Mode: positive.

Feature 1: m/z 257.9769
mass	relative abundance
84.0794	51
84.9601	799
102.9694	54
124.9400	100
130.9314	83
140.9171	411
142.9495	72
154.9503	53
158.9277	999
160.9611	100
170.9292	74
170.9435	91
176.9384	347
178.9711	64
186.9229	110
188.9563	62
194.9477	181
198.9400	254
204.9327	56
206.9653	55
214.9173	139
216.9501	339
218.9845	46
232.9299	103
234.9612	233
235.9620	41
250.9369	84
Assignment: Reads as inorganic or metal-containing ion. Confidence 0.80. RT = 13 s

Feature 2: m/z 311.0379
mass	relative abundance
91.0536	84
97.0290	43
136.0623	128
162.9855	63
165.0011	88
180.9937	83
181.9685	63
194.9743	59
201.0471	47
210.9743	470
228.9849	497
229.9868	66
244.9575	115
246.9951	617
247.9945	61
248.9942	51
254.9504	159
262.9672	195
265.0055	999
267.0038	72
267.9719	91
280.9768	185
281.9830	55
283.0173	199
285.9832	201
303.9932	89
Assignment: Reads as metal adduct ion. Confidence 0.55. RT = 51 s

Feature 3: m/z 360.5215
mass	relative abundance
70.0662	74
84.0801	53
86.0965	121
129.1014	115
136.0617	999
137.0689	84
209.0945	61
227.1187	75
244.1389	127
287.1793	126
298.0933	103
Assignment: Small ions: 136.0617 C5H6N5+, 86.0965 C5H12N+. RT = 65 s

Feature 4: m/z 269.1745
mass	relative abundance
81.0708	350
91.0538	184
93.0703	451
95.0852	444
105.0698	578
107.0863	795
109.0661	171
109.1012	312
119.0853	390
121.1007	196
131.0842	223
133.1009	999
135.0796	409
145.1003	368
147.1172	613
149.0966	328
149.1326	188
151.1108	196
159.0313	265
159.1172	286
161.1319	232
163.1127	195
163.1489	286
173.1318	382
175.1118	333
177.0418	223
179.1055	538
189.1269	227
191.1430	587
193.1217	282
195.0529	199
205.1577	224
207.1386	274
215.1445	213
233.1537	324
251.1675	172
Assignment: Precursor loses 2 H2O to 233.1537, CH2O2 + H2O to 205.1577. Small ions: 149.1326 C11H17+, 149.0966 C10H13O+, 147.1172 C11H15+, 133.1009 C10H13+, 121.1007 C9H13+, 119.0853 C9H11+, 109.1012 C8H13+, 105.0698 C8H9+, 95.0852 C7H11+, 93.0703 C7H9+, 91.0538 C7H7+. RT = 160 s

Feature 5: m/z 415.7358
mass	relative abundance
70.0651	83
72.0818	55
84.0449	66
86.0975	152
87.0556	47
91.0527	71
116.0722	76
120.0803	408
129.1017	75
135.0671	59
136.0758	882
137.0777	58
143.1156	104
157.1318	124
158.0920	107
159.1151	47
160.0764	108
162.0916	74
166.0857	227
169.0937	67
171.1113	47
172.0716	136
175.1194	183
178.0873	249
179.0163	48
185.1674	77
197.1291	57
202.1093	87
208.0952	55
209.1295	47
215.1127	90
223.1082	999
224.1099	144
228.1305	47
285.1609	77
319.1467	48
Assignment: Small ions: 172.0716 C6H10N3O3+, 158.0920 C6H12N3O2+, 136.0758 C8H10NO+, 120.0803 C8H10N+, 84.0449 C4H6NO+, 70.0651 C4H8N+. RT = 177 s

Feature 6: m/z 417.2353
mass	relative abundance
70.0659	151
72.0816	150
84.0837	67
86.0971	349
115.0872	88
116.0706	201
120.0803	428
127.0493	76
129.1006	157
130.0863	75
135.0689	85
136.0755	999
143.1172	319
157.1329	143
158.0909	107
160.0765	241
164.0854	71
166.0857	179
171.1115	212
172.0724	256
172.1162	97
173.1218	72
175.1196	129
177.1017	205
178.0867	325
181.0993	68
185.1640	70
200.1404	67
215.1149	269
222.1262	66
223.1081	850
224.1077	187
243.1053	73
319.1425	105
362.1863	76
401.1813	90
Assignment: Small ions: 136.0755 C8H10NO+, 130.0863 C6H12NO2+, 120.0803 C8H10N+, 116.0706 C5H10NO2+, 115.0872 C5H11N2O+. RT = 178 s

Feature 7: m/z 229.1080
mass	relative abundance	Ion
84.9582	42
113.9644	43
157.0749	56
159.0924	340	C10H11N2+ (loss of C2H2N2O)
160.0951	52
170.0815	43
171.0801	175
174.1004	88
175.0863	83	C10H11N2O+ (loss of C2H2N2)
186.1027	999	C11H12N3+ (loss of HNCO)
187.1044	145
201.1139	132	C11H13N4+ (loss of CO)
212.0806	62
229.1075	319	C12H13N4O+ (precursor)
Assignment: Best ion formula, uncertain: C12H13N4O+. Confidence 0.72. RT = 229 s.
Structure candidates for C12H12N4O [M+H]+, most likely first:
CC1(C)CC2(C)OC(=N)C1(C#N)C2(C#N)C#N (0.39)
none of these (0.61)

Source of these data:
Organism or sample type: Acinonyx jubatus
Mass spectrometer: maXis
Sample: method: C18 UHPLC, maXis Q-TOF, positive mode; material: feces; treatment: beef-only diet; extract: 50% methanol
Study: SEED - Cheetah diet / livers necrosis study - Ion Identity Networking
Keywords: cheetah, liver, diet, food, fecal
